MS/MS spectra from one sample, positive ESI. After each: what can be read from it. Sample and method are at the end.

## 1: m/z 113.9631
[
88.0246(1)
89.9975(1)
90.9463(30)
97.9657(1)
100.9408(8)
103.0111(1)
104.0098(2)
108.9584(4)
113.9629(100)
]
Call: Likely inorganic or metal-containing ion. RT 14.9 min.

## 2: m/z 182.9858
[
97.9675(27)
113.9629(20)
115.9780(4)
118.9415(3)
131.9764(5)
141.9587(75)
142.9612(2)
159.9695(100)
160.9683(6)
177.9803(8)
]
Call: Likely inorganic or metal-containing ion. RT 14.9 min.

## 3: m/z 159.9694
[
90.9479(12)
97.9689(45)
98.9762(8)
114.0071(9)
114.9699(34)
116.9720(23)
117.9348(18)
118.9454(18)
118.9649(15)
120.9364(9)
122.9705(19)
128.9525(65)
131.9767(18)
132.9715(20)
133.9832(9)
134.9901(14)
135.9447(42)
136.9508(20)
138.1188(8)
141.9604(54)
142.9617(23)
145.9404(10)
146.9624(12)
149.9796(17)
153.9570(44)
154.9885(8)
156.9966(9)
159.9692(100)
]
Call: Likely inorganic or metal-containing ion. RT 14.9 min.

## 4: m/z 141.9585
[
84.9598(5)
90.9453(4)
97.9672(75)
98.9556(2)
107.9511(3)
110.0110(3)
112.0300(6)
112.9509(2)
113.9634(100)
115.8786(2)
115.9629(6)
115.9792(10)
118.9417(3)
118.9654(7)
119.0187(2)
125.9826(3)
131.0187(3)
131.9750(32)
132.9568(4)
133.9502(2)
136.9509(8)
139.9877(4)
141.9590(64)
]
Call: Likely inorganic or metal-containing ion. RT 14.9 min.

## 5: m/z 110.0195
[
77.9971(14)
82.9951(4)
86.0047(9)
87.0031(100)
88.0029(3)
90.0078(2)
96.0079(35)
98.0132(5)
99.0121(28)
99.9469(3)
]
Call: Reads as magnesium adduct ion (MgC2H7O2Na+). RT 14.9 min.

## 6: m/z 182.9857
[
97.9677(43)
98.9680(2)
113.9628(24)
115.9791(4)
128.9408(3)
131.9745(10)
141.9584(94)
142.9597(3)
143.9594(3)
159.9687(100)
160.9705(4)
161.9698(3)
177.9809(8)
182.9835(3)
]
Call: Likely inorganic or metal-containing ion. RT 14.9 min.

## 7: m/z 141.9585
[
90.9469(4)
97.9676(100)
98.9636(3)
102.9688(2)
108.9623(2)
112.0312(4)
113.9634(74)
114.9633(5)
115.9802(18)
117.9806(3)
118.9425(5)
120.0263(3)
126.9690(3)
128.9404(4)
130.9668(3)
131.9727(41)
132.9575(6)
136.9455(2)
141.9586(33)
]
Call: Likely inorganic or metal-containing ion. RT 14.9 min.

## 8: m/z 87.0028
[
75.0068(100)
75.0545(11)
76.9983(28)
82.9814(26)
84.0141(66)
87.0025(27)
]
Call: Likely inorganic or metal-containing ion. This scan alone may not settle the call. RT 14.9 min.

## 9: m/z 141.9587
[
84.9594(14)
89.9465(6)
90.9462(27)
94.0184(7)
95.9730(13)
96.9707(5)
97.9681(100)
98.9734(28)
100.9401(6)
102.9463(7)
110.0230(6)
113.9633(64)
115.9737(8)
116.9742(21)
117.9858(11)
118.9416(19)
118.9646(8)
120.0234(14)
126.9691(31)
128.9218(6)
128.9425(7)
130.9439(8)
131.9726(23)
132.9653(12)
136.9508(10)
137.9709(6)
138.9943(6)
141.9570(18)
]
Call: Likely inorganic or metal-containing ion. RT 14.9 min.

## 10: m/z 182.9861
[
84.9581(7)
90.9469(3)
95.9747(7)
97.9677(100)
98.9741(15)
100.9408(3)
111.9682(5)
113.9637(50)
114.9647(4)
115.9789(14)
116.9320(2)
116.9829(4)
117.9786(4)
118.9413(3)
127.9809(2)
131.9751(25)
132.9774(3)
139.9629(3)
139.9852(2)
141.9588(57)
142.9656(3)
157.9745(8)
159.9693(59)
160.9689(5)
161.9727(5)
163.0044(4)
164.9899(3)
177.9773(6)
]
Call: Likely inorganic or metal-containing ion. RT 15.0 min.

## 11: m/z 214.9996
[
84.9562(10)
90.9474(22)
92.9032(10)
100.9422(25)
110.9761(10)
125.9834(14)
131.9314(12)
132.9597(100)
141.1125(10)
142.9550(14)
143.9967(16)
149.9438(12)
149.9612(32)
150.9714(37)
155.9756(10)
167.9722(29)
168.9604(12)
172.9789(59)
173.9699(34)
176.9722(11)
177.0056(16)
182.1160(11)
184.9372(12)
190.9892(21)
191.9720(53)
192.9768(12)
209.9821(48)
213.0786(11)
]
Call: Likely inorganic or metal-containing ion. RT 15.0 min.

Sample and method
Sample origin: Mus musculus
Acquired on: maXis
Preparation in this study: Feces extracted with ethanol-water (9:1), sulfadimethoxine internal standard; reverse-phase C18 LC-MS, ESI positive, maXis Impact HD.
Sample metadata: extract: ethanol-water (9:1); genotype: Iga knockout; strain: C57Bl/6; treatment: normal chow diet; antibiotics: none; health: no IgA; time: 6 months; method: reverse phase C18, ESI positive, maXis Impact HD; material: feces
Project: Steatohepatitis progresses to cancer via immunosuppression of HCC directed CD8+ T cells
